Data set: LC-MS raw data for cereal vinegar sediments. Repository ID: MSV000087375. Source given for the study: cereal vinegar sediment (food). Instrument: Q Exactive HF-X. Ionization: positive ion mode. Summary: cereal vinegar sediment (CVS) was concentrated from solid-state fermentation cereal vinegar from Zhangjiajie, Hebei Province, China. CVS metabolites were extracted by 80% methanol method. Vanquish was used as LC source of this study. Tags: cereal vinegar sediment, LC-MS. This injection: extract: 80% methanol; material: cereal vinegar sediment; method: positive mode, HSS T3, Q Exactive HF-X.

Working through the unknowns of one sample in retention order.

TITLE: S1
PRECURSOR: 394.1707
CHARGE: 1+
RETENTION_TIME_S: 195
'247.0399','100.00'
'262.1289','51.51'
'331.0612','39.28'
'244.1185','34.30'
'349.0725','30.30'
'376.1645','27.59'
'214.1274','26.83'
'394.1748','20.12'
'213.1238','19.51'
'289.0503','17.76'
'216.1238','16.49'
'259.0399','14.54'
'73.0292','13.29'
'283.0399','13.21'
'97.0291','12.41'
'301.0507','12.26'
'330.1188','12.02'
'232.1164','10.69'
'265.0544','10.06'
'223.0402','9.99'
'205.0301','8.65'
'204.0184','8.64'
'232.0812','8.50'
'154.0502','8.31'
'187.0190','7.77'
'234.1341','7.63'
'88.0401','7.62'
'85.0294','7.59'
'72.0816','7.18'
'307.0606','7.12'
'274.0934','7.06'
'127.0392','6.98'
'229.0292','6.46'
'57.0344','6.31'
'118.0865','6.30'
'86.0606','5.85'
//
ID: Ion formula C16H28NO10+; adduct and structure open. This scan alone may not settle the call. Some main peaks are unassigned, so the spectrum may be mixed.

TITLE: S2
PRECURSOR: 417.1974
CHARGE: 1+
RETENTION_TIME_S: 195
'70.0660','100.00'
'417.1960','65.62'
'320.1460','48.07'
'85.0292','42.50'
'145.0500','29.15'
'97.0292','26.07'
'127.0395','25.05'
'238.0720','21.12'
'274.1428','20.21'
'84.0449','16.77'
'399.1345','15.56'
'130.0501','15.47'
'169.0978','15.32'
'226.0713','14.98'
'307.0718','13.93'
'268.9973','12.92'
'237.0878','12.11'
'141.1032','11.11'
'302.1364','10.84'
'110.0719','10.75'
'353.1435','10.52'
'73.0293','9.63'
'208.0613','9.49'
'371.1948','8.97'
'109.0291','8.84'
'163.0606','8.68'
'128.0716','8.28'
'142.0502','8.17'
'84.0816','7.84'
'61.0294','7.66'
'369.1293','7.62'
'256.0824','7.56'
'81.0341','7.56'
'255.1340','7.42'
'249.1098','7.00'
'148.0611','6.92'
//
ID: Formula candidates: C17H29N4O8+ (84% of fragment height). Top candidate: [M+H]+ of C17H28N4O8. Under C17H29N4O8+: assigned ions: 371.1948 C16H27N4O6+, 320.1460 C12H22N3O7+, 302.1364 C12H20N3O6+, 256.0824 C11H14NO6+, 249.1098 C9H17N2O6+, 238.0720 C11H12NO5+, 237.0878 C11H13N2O4+, 226.0713 C10H12NO5+, 208.0613 C10H10NO4+, 169.0978 C8H13N2O2+, 163.0606 C6H11O5+, 148.0611 C5H10NO4+, 145.0500 C6H9O4+, 142.0502 C6H8NO3+, 141.1032 C7H13N2O+, 130.0501 C5H8NO3+, 128.0716 C6H10NO2+, 127.0395 C6H7O3+, 110.0719 C5H8N3+, 109.0291 C6H5O2+, 97.0292 C5H5O2+, 85.0292 C4H5O2+, 84.0816 C5H10N+, 84.0449 C4H6NO+, 81.0341 C5H5O+, 73.0293 C3H5O2+, 70.0660 C4H8N+, 61.0294 C2H5O2+.

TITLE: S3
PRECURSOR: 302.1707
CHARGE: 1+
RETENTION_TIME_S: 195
'169.1341','100.00' [C9H17N2O+]
'70.0659','91.16' [C4H8N+]
'197.1289','26.07' [C10H17N2O2+]
'128.0710','24.38' [C6H10NO2+]
'140.0711','14.53' [C7H10NO2+]
'170.0813','11.22' [C8H12NO3+]
'284.1147','9.98'
'72.0816','8.39' [C4H10N+]
'256.1301','8.12' [C11H18N3O4+ (loss of C2H6O)]
'205.1189','7.71' [C8H17N2O4+ (loss of C5H7NO)]
'122.0605','6.20' [C7H8NO+]
'140.0346','5.96' [C6H6NO3+]
'124.0398','5.41' [C6H6NO2+]
'256.0828','4.92'
'214.0716','4.82' [C9H12NO5+ (loss of C4H12N2)]
'284.0761','4.78'
'152.0709','4.56' [C8H10NO2+]
'254.1228','4.49'
'73.0292','4.19' [C3H5O2+]
'284.1523','4.17'
'227.0669','4.00'
'285.1099','3.84'
'224.0917','3.53'
'257.1108','3.34'
'198.0472','3.19'
'151.0954','3.01'
'187.1083','2.98'
'81.0342','2.91'
'170.1372','2.83'
'116.0712','2.82'
'97.0290','2.82'
'85.0291','2.62'
'242.1036','2.57'
'266.1034','2.39'
'176.0709','2.37'
'182.0817','2.30'
//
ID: Tentatively Pro-Val-Ser, CC(C)C(NC(=O)C1CCCN1)C(=O)NC(CO)C(=O)O or a related isomer (C13H23N3O5, [M+H]+).
Candidates for C13H23N3O5 [M+H]+, with the chance of each: 37% Pro-Val-Ser, CC(C)C(NC(=O)C1CCCN1)C(=O)NC(CO)C(=O)O; 63% none of these

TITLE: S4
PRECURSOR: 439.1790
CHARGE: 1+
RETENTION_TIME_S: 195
'231.0848','100.00' [C8H16NaO6+]
'296.1000','28.39'
'307.1401','22.18' [C13H23O8+]
'265.0603','20.97'
'355.1703','11.43'
'97.0291','10.30' [C5H5O2+]
'73.0291','10.30' [C3H5O2+]
'85.0291','9.20' [C4H5O2+]
'305.1360','8.73'
'291.0943','6.97' [C8H19O11+]
'306.1397','6.87'
'332.0993','5.91'
'81.0341','5.77' [C5H5O+]
'130.0504','5.71'
'127.0396','5.70' [C6H7O3+]
'247.0468','4.85'
'152.0573','4.76'
'110.0715','4.42'
'61.0293','4.21' [C2H5O2+]
'283.0717','4.08'
'57.0344','3.90'
'115.0392','3.45'
'84.0448','3.37'
'70.0658','2.83'
'216.1241','2.78'
'84.0819','2.76'
'271.1300','2.76'
'130.0864','2.69'
'280.1377','2.67'
'173.0291','2.65'
'303.0378','2.64'
'252.1440','2.52'
'226.0722','2.50'
'156.0781','2.49'
'256.1036','2.49'
'148.0607','2.39'
//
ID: Best ion formula, uncertain: C16H32NaO12+. This ion alone may not settle the call.

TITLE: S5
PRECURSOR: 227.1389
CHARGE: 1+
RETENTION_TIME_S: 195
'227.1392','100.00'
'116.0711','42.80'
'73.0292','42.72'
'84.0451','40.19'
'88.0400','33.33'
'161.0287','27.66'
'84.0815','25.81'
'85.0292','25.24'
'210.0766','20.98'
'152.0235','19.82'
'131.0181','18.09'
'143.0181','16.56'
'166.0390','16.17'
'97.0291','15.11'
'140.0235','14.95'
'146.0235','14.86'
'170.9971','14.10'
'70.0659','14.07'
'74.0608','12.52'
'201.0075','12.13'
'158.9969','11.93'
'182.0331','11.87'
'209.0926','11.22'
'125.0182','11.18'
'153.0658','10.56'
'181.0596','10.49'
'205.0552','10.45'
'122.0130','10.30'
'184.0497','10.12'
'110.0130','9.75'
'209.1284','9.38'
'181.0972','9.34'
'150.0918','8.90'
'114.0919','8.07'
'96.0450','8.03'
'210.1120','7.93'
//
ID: Likely formula C11H18N2O3 ([M+H]+, ion C11H19N2O3+).

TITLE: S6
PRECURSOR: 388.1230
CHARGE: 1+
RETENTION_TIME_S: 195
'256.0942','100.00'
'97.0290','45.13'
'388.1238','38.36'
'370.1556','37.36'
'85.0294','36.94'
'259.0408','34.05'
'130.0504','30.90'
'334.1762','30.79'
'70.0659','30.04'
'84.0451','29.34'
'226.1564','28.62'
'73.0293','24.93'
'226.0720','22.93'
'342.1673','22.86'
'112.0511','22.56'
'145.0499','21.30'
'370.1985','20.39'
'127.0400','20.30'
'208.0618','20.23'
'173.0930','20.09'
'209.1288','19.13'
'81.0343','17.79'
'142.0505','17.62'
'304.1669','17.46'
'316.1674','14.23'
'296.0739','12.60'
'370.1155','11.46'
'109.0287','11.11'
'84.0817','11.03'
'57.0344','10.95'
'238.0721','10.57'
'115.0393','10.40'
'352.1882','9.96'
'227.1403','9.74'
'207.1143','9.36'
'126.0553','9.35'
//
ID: Mass differences fit C6H10O5 to 226.0720, C6H12O6 to 208.0618. Fragments with one fitting formula: 173.0930 C7H13N2O3+, 142.0505 C6H8NO3+, 130.0504 C5H8NO3+, 127.0400 C6H7O3+, 126.0553 C6H8NO2+, 115.0393 C5H7O3+, 112.0511 C4H6N3O+, 109.0287 C6H5O2+, 97.0290 C5H5O2+, 84.0817 C5H10N+, 84.0451 C4H6NO+, 81.0343 C5H5O+, 73.0293 C3H5O2+, 70.0659 C4H8N+. Commonly read as 84.0451 (glutamate or glutamine fragment), 70.0659 (proline immonium), though other structures fit.

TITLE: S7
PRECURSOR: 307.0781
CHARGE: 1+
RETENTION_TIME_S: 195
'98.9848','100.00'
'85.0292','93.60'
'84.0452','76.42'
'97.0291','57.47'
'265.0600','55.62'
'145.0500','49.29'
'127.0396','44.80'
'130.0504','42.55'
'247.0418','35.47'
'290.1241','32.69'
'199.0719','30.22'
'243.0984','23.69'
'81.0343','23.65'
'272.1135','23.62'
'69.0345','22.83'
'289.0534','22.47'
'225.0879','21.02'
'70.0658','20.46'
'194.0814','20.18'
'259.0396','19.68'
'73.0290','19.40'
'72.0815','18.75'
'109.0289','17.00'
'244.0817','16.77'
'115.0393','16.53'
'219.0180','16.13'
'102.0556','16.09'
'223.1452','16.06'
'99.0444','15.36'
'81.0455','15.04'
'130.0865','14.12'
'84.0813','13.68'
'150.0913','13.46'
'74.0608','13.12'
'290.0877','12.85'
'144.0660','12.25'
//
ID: Fragments with one fitting formula: 145.0500 C6H9O4+, 144.0660 C6H10NO3+, 130.0504 C5H8NO3+, 127.0396 C6H7O3+, 115.0393 C5H7O3+, 109.0289 C6H5O2+, 102.0556 C4H8NO2+, 99.0444 C5H7O2+, 97.0291 C5H5O2+, 85.0292 C4H5O2+, 84.0813 C5H10N+, 84.0452 C4H6NO+, 81.0455 C4H5N2+, 81.0343 C5H5O+, 74.0608 C3H8NO+, 73.0290 C3H5O2+, 72.0815 C4H10N+, 70.0658 C4H8N+. Commonly read as 84.0452 (glutamate or glutamine fragment), 70.0658 (proline immonium), though other structures fit.

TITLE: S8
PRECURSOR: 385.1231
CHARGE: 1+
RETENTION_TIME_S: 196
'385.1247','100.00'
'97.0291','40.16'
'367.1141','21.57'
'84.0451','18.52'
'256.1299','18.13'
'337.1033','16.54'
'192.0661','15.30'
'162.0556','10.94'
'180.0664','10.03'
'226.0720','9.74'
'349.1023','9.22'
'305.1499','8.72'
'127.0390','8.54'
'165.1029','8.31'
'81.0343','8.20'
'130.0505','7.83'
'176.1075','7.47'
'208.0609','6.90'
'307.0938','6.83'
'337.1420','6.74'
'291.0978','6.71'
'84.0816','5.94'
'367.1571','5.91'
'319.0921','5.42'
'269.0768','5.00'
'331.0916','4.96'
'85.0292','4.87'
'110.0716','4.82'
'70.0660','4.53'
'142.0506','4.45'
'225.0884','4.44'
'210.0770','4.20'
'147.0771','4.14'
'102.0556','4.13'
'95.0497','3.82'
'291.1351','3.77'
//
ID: Mass differences fit H2O to 367.1141. Fragments with one fitting formula: 165.1029 C9H13N2O+, 147.0771 C5H11N2O3+, 142.0506 C6H8NO3+, 130.0505 C5H8NO3+, 110.0716 C5H8N3+, 102.0556 C4H8NO2+, 97.0291 C5H5O2+, 95.0497 C6H7O+, 85.0292 C4H5O2+, 84.0816 C5H10N+, 84.0451 C4H6NO+, 81.0343 C5H5O+. Commonly read as 84.0451 (glutamate or glutamine fragment), though other structures fit. Formula candidates: C10H22N6O8P+ (88% of fragment height); C12H22KN6O6+ (92% of fragment height).

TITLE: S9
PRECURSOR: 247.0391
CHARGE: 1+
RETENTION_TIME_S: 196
'247.0404','100.00' [precursor]
'199.0188','71.97' [C7H7N2O3S+ (loss of CH4O2)]
'86.0608','54.74' [C4H8NO+]
'145.0081','45.73' [C4H5N2O2S+]
'144.1024','44.34'
'175.1067','44.19'
'134.0453','43.99' [C4H8NO4+]
'114.0555','42.94' [C5H8NO2+]
'72.0816','41.11'
'148.0609','38.04' [C5H10NO4+ (loss of C3HNOS)]
'171.0237','35.21' [C6H7N2O2S+ (loss of C2H4O3)]
'113.0351','33.79' [C4H5N2O2+]
'130.0503','29.39' [C5H8NO3+]
'102.0557','27.64' [C4H8NO2+]
'84.0453','25.78' [C4H6NO+]
'229.0292','22.55' [C8H9N2O4S+ (loss of H2O)]
'187.0190','21.89' [C6H7N2O3S+ (loss of C2H4O2)]
'203.1013','21.67'
'97.0290','21.59' [C5H5O2+]
'85.0292','21.42' [C4H5O2+]
'163.0186','19.87' [C4H7N2O3S+ (loss of C4H4O2)]
'115.0395','19.79' [C5H7O3+]
'157.0082','19.59' [C5H5N2O2S+ (loss of C3H6O3)]
'201.0843','18.01'
'127.0589','17.48' [C7H11S+]
'86.0971','17.41'
'81.0343','16.35' [C5H5O+]
'159.0238','16.06' [C5H7N2O2S+ (loss of C3H4O3)]
'100.0401','15.20' [C4H6NO2+]
'126.0556','14.77' [C6H8NO2+]
'69.0343','14.47' [C4H5O+]
'88.0401','14.29' [C3H6NO2+]
'98.9847','14.20'
'183.0237','12.81' [C7H7N2O2S+ (loss of CH2O2 + H2O)]
'175.0186','12.15' [C5H7N2O3S+ (loss of C3H4O2)]
'217.0287','12.04' [C7H9N2O4S+ (loss of CH2O)]
//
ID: Best ion formula, uncertain: C8H11N2O5S+.

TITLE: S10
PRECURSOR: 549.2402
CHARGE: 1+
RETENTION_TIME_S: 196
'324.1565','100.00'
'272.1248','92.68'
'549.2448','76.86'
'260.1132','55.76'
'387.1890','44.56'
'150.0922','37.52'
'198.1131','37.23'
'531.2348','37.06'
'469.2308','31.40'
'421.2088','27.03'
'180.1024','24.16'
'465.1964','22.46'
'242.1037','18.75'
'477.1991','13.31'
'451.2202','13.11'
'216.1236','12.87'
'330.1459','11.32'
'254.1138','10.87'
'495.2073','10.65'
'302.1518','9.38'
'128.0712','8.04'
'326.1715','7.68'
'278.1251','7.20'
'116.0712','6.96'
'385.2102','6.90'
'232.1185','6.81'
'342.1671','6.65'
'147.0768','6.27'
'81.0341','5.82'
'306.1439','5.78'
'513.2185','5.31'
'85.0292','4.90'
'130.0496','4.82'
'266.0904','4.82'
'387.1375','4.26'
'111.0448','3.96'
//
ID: Mass differences fit C6H10O5 to 387.1890. Fragments with one fitting formula: 150.0922 C9H12NO+, 147.0768 C5H11N2O3+, 128.0712 C6H10NO2+, 116.0712 C5H10NO2+, 81.0341 C5H5O+. Formula candidates: C22H37N4O12+ (88% of fragment height).

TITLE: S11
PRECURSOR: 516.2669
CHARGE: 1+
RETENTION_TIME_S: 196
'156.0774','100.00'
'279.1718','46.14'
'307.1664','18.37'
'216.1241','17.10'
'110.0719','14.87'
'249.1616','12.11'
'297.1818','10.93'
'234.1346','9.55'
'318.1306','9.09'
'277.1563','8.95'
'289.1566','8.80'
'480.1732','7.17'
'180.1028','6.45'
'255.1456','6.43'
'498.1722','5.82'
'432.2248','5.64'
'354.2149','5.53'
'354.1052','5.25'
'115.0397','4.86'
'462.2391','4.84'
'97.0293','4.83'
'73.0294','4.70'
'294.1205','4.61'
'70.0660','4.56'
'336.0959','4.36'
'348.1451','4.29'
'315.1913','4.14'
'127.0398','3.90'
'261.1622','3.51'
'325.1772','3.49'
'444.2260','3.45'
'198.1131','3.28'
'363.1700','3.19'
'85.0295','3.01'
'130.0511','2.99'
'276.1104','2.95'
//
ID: Fragments with one fitting formula: 156.0774 C6H10N3O2+, 110.0719 C5H8N3+.

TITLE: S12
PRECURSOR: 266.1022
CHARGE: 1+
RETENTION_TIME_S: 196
'266.1037','100.00' [precursor]
'150.0918','78.71' [C9H12NO+]
'97.0291','46.14' [C5H5O2+]
'84.0816','32.42' [C5H10N+]
'69.0343','25.78' [C4H5O+]
'178.0864','24.67' [C10H12NO2+ (loss of C3H4O3)]
'220.1548','24.00'
'153.0413','21.39'
'99.0448','19.49' [C5H7O2+]
'85.0292','19.31' [C4H5O2+]
'70.0660','19.01' [C4H8N+]
'143.0707','18.37' [C7H11O3+]
'143.0580','18.30'
'242.9990','17.42'
'73.0292','15.83' [C3H5O2+]
'81.0344','14.00' [C5H5O+]
'112.0400','13.83' [C5H6NO2+]
'164.0825','12.77'
'168.0657','12.49' [C8H10NO3+ (loss of C5H6O2)]
'162.0900','12.24'
'224.9880','11.11'
'177.0947','10.99'
'222.1257','10.66'
'88.0764','10.58' [C4H10NO+]
'171.0954','9.81'
'57.0344','9.59' [C3H5O+]
'248.0882','9.36'
'249.0618','9.25'
'206.9774','9.23'
'144.0654','9.17' [C6H10NO3+]
'115.0396','9.08' [C5H7O3+]
'127.0396','8.89' [C6H7O3+]
'87.0448','8.81' [C4H7O2+]
'256.1305','8.43'
'220.0617','8.38' [C11H10NO4+ (loss of C2H6O)]
'86.0970','8.00' [C5H12N+]
//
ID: Best ion formula, uncertain: C13H16NO5+. This scan alone may not settle the call.

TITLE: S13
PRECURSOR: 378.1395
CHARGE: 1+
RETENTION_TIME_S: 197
'378.1392','100.00' [precursor]
'88.0401','83.25' [C3H6NO2+]
'275.9935','46.90'
'111.0448','43.58' [C6H7O2+]
'136.0762','39.92' [C8H10NO+]
'110.0721','37.26'
'97.0293','25.66' [C5H5O2+]
'360.1225','25.17'
'298.1299','22.07' [C14H20NO6+ (loss of CH4O4)]
'234.0982','20.34' [C9H16NO6+]
'85.0292','20.09' [C4H5O2+]
'288.1087','17.80' [C12H18NO7+ (loss of C3H6O3)]
'216.0867','17.77' [C9H14NO5+]
'360.1704','17.44'
'342.1163','16.66'
'130.0509','15.75' [C5H8NO3+]
'127.0401','14.60' [C6H7O3+]
'332.1357','14.48' [C14H22NO8+ (loss of CH2O2)]
'81.0346','14.34' [C5H5O+]
'280.1208','13.28'
'271.9999','13.13'
'132.0667','12.77' [C5H10NO3+]
'126.0555','12.49' [C6H8NO2+]
'84.0455','12.16' [C4H6NO+]
'290.0106','12.10'
'156.0665','11.32' [C7H10NO3+]
'162.0768','11.11' [C6H12NO4+]
'121.0295','10.86' [C7H5O2+]
'249.0984','10.78' [C10H17O7+]
'289.0026','10.58'
'73.0296','10.15' [C3H5O2+]
'180.0672','10.15' [C9H10NO3+]
'277.0019','10.06'
'215.9726','9.72'
'128.0716','9.66' [C6H10NO2+]
'168.0671','9.36' [C8H10NO3+]
//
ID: Best ion formula, uncertain: C15H24NO10+.

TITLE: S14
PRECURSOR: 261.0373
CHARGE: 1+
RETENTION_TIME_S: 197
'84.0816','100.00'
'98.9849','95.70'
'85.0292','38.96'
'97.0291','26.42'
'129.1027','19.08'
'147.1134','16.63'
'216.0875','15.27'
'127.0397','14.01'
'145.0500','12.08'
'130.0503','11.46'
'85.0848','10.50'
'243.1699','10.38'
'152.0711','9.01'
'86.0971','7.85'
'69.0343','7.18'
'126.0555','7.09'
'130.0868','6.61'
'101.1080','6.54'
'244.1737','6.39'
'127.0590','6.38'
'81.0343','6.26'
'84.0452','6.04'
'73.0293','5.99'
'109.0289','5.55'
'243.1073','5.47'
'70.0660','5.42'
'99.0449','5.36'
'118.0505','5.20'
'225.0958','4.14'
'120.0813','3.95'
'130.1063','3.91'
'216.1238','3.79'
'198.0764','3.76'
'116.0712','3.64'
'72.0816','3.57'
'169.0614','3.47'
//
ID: Mass differences fit C6H10O5 to 98.9849. Fragments with one fitting formula: 130.0503 C5H8NO3+, 127.0397 C6H7O3+, 126.0555 C6H8NO2+, 118.0505 C4H8NO3+, 109.0289 C6H5O2+, 99.0449 C5H7O2+, 97.0291 C5H5O2+, 85.0292 C4H5O2+, 84.0816 C5H10N+, 84.0452 C4H6NO+, 81.0343 C5H5O+, 73.0293 C3H5O2+, 69.0343 C4H5O+. Commonly read as 84.0816 (lysine or pipecolate immonium), though other structures fit.

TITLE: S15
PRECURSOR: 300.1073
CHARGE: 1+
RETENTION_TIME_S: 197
'300.1099','100.00' [precursor]
'253.1189','31.01'
'150.0917','25.73' [C9H12NO+]
'70.0659','17.38' [C4H8N+]
'282.1014','15.54'
'126.0556','13.64' [C6H8NO2+]
'97.0290','12.54' [C5H5O2+]
'236.0917','11.55'
'154.0505','11.43' [C7H8NO3+]
'208.0611','11.18' [C10H10NO4+ (loss of C3H8O3)]
'283.1320','10.96'
'96.0451','10.64' [C5H6NO+]
'126.0917','10.61' [C7H12NO+]
'282.1338','9.30'
'237.0883','8.86'
'81.0343','8.15' [C5H5O+]
'85.0291','7.24' [C4H5O2+]
'84.0450','6.75' [C4H6NO+]
'198.1130','6.26' [C10H16NO3+]
'254.1149','6.11'
'128.0714','6.00' [C6H10NO2+]
'240.0856','5.99'
'168.0650','5.93'
'256.1287','5.74'
'199.0188','5.53'
'69.0341','5.48' [C4H5O+]
'73.0291','5.48' [C3H5O2+]
'283.0930','5.41'
'127.0393','5.23' [C6H7O3+]
'186.0880','4.93'
'84.0814','4.93' [C5H10N+]
'72.0815','4.61' [C4H10N+]
'264.1241','4.38'
'255.0979','4.23'
'99.0445','4.04' [C5H7O2+]
'282.0613','4.02'
//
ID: Best ion formula, uncertain: C13H18NO7+.

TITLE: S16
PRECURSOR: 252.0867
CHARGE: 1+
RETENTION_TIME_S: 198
'252.0864','100.00' [precursor]
'156.0774','59.86'
'234.0788','48.93'
'150.0919','40.97' [C9H12NO+]
'97.0292','27.69' [C5H5O2+]
'69.0343','23.13' [C4H5O+]
'85.0291','16.99' [C4H5O2+]
'127.0396','15.60' [C6H7O3+]
'110.0720','15.38'
'70.0660','14.87' [C4H8N+]
'192.0664','12.76' [C10H10NO3+ (loss of C2H4O2)]
'152.0576','12.70'
'86.0971','12.07'
'188.0566','9.08' [C7H10NO5+ (loss of C5H4)]
'109.0292','8.65' [C6H5O2+]
'216.0876','8.21'
'190.0858','7.99'
'143.0584','7.56'
'96.0451','7.23' [C5H6NO+]
'81.0343','7.14' [C5H5O+]
'234.1156','6.90'
'154.0508','6.79' [C7H8NO3+ (loss of C5H6O2)]
'99.0450','6.53' [C5H7O2+]
'72.0815','6.43' [C4H10N+]
'84.0814','6.21' [C5H10N+]
'122.0606','6.20' [C7H8NO+]
'111.0448','6.14' [C6H7O2+]
'57.0343','5.97' [C3H5O+]
'206.0830','5.91' [C11H12NO3+ (loss of CH2O2)]
'84.0453','5.81' [C4H6NO+]
'216.0663','5.79' [C12H10NO3+ (loss of 2 H2O)]
'121.0654','5.33' [C8H9O+]
'126.0554','5.14' [C6H8NO2+]
'187.1068','4.95'
'116.0713','4.56' [C5H10NO2+]
'224.0923','4.47' [C11H14NO4+ (loss of CO)]
//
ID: Best ion formula, uncertain: C12H14NO5+.
